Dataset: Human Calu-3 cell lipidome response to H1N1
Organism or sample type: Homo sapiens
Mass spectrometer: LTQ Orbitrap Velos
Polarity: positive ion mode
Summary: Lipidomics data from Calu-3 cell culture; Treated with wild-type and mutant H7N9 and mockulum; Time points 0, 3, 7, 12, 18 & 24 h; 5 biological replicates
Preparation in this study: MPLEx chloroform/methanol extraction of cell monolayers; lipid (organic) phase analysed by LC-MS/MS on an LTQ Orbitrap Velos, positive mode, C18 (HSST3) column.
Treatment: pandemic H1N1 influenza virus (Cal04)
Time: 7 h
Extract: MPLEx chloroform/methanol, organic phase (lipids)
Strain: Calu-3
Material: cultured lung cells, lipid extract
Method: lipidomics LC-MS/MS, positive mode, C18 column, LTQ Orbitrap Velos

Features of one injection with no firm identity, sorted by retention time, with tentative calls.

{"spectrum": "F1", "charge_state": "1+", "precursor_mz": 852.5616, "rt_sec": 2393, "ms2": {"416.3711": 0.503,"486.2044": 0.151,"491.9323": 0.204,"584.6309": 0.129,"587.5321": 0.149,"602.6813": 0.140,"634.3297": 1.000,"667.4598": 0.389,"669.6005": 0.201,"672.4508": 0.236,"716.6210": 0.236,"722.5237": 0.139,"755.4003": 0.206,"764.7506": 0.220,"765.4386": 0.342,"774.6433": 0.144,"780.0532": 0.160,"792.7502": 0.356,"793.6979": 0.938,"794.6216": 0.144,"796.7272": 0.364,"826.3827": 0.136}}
Tentative composition C43H83NO13P+. Another ion of the same compound would help confirm this.

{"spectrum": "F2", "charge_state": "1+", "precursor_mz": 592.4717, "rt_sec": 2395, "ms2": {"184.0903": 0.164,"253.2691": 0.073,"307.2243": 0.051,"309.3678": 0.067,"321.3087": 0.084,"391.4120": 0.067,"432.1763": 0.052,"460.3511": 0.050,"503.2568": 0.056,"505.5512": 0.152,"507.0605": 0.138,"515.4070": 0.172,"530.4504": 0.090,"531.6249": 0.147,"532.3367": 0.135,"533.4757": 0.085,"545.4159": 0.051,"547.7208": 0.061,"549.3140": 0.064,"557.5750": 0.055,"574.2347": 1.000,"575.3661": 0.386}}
Tentative composition C32H67NO6P+. This scan alone may not settle the call.

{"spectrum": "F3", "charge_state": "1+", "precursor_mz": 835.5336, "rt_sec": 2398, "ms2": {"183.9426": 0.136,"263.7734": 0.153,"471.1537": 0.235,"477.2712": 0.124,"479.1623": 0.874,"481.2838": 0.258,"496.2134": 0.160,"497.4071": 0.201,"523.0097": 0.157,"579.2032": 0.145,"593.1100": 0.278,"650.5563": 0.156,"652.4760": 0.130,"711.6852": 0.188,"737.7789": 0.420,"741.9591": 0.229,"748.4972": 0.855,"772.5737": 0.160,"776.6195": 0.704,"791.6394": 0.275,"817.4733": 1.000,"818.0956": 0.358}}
Tentative composition C48H76NaO10+. This scan alone may not settle the call. Some main peaks are unassigned, so the spectrum may be mixed.

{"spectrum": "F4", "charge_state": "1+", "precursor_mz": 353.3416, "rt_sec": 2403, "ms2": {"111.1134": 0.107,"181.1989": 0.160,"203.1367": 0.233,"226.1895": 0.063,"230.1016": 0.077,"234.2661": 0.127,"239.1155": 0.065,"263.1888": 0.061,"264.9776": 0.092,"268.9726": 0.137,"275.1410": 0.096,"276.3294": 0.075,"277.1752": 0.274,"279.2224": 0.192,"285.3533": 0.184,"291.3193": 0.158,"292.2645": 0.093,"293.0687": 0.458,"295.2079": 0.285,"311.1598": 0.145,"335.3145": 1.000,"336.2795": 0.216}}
Composition C23H45O2+; not identified further. This scan alone may not settle the call. Some main peaks are unassigned, so the spectrum may be mixed.

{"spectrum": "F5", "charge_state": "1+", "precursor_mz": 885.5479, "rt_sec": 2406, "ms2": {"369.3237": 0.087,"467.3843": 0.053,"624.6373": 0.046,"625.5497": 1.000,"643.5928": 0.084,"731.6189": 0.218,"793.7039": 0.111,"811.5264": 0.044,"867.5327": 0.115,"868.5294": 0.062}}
A weak lead: PI 38:5, C47H81O13P, [M+H]+. This scan alone may not settle the call.

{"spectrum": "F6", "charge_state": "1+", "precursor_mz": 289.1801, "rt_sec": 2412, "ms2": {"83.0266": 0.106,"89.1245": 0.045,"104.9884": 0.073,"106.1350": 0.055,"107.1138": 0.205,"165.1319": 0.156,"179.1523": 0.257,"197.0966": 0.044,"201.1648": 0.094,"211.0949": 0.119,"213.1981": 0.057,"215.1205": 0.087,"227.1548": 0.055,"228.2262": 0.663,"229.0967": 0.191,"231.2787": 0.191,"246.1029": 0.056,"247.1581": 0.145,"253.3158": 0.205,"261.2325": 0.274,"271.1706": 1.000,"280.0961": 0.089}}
Mass differences fit H2O to 271.1706. Composition C18H25O3+; not identified further. Some main peaks are unassigned, so the spectrum may be mixed.

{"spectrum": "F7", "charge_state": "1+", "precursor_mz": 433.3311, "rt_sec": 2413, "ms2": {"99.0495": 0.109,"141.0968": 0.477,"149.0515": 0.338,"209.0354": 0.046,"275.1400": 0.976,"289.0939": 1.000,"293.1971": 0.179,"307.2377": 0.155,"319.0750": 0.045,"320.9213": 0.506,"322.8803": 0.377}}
Tentative composition C27H45O4+. This scan alone may not settle the call. Some main peaks are unassigned, so the spectrum may be mixed.

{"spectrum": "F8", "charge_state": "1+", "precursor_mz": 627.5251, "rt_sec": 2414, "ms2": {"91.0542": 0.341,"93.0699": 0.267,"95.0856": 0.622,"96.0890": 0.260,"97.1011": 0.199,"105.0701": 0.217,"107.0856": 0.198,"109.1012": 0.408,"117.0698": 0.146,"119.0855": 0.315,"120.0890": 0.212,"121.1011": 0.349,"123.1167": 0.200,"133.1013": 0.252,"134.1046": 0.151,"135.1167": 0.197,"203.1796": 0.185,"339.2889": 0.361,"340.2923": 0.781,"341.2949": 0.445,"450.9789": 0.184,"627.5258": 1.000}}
Fragments with one fitting formula: 133.1013 C10H13+, 121.1011 C9H13+, 119.0855 C9H11+, 109.1012 C8H13+, 105.0701 C8H9+, 95.0856 C7H11+, 93.0699 C7H9+, 91.0542 C7H7+. No formula scored well. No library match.

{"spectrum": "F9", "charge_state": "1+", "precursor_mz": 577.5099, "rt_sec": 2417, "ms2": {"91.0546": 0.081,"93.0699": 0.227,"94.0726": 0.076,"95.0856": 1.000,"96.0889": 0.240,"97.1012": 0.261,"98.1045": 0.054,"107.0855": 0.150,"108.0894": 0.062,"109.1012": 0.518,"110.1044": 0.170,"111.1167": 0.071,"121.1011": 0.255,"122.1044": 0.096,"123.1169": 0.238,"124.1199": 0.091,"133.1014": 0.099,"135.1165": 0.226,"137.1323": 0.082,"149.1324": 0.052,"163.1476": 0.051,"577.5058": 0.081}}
Fragments with one fitting formula: 135.1165 C10H15+, 123.1169 C9H15+, 121.1011 C9H13+, 109.1012 C8H13+, 107.0855 C8H11+, 97.1012 C7H13+, 95.0856 C7H11+, 93.0699 C7H9+. Ranked ion formulas (unconfirmed): C39H65N2O+ (score 0.12, explains 72%). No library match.

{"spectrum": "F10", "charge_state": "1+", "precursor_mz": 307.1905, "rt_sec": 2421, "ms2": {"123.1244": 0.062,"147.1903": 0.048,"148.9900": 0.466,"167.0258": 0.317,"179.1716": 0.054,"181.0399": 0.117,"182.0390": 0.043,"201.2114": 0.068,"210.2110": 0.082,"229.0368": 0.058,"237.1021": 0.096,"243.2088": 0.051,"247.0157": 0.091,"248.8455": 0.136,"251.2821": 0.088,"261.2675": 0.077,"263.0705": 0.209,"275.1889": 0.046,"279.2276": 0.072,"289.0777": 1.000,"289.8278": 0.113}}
Composition C18H27O4+; not identified further. This scan alone may not settle the call. Some main peaks are unassigned, so the spectrum may be mixed.

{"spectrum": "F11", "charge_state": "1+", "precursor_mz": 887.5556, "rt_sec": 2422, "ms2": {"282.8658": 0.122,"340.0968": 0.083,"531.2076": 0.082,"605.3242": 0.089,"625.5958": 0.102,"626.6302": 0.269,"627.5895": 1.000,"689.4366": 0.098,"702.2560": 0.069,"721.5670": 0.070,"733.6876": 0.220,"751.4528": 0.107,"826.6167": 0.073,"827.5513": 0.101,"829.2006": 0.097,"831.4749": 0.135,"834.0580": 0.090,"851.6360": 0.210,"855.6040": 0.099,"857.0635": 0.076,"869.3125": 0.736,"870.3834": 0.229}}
Tentative composition C47H82O13P+. What was isolated is the M+2 isotope of that ion.

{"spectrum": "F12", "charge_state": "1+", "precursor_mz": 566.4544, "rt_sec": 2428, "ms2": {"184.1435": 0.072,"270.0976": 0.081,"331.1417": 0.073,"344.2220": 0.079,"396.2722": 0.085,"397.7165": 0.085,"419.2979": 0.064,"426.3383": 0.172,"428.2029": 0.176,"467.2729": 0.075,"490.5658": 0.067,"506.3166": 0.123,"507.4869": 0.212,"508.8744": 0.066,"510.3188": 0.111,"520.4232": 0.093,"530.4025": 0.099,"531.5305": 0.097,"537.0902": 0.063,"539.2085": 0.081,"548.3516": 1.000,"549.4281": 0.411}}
Mass differences fit NH3 to 549.4281. Composition C30H65NO6P+; not identified further. This scan alone may not settle the call.

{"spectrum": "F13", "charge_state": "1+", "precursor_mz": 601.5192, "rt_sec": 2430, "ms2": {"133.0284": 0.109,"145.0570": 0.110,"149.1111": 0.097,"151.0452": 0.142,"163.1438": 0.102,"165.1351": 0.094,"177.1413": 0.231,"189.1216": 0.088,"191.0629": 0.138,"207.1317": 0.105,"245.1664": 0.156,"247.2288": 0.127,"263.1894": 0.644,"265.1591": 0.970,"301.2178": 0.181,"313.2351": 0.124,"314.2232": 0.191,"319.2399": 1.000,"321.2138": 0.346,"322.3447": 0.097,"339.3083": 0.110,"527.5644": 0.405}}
Tentative composition C39H69O4+. This scan alone may not settle the call.

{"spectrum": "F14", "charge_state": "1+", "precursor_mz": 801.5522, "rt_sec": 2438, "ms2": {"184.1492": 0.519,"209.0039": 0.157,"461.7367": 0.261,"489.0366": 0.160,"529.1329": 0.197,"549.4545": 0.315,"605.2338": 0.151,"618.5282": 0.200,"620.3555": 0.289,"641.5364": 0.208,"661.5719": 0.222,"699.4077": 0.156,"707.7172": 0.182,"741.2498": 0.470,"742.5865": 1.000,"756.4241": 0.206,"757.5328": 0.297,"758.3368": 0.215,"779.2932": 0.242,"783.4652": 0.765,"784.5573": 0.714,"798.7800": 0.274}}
Tentative composition C48H73N4O6+. Another ion of the same compound would help confirm this.

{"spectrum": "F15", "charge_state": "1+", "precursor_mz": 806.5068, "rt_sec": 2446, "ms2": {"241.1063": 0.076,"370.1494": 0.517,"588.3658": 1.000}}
Likely formula C48H69N3O6 ([M+Na]+, ion C48H69N3NaO6+). This scan alone may not settle the call.
Candidates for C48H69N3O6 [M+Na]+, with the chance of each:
  0.30 Irganox 3114, CC(C)(C)c1cc(Cn2c(=O)n(Cc3cc(C(C)(C)C)c(O)c(C(C)(C)C)c3)c(=O)n(Cc3cc(C(C)(C)C)c(O)c(C(C)(C)C)c3)c2=O)cc(C(C)(C)C)c1O
  0.70 none of these

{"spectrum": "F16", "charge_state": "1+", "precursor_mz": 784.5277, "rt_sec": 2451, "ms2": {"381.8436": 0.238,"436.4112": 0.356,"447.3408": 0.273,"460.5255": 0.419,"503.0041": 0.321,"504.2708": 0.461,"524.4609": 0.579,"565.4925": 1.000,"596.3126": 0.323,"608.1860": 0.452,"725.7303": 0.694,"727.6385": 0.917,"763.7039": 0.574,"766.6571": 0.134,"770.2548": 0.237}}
Tentative composition C48H70N3O6+. Another ion of the same compound would help confirm this.

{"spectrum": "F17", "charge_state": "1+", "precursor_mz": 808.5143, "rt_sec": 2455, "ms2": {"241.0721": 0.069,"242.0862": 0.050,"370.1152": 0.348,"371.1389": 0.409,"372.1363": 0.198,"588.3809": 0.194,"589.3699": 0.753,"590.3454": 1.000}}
Tentative composition C48H69N3NaO6+. What was isolated is the M+2 isotope of that ion.

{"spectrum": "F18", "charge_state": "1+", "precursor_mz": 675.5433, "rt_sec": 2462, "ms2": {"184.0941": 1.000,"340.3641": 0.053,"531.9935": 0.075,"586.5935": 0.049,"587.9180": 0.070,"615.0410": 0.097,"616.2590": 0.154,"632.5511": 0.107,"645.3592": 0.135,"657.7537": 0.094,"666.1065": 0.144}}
Tentative composition C37H76N2O6P+. This scan alone may not settle the call.

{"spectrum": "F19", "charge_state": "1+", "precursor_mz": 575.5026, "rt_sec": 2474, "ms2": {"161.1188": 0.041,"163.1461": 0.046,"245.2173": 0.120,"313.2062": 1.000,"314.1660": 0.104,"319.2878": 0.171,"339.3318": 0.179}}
Composition C37H67O4+; not identified further. This scan alone may not settle the call. Some main peaks are unassigned, so the spectrum may be mixed.

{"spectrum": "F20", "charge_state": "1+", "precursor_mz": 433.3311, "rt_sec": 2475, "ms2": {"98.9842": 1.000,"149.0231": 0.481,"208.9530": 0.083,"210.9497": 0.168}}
Tentative composition C27H45O4+. Some main peaks are unassigned, so the spectrum may be mixed.

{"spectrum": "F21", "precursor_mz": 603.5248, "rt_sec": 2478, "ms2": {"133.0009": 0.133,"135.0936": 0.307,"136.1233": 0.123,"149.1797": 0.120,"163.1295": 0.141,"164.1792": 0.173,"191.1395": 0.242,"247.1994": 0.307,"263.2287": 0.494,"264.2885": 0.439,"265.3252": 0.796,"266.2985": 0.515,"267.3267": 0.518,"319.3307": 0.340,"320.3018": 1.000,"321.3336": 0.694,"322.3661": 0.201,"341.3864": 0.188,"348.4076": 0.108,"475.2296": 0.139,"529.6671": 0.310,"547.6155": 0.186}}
Tentative composition C39H69O4+. What was isolated is the M+2 isotope of that ion.

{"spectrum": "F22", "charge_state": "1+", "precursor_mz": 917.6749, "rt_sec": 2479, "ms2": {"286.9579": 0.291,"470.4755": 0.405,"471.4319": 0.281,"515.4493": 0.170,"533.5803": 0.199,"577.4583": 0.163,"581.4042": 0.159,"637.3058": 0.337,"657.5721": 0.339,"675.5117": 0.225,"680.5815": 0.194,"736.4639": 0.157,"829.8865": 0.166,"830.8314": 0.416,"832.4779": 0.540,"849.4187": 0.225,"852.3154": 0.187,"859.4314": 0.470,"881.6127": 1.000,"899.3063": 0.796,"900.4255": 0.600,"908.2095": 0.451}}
Tentative composition C53H94N2O8P+. Some main peaks are unassigned, so the spectrum may be mixed.
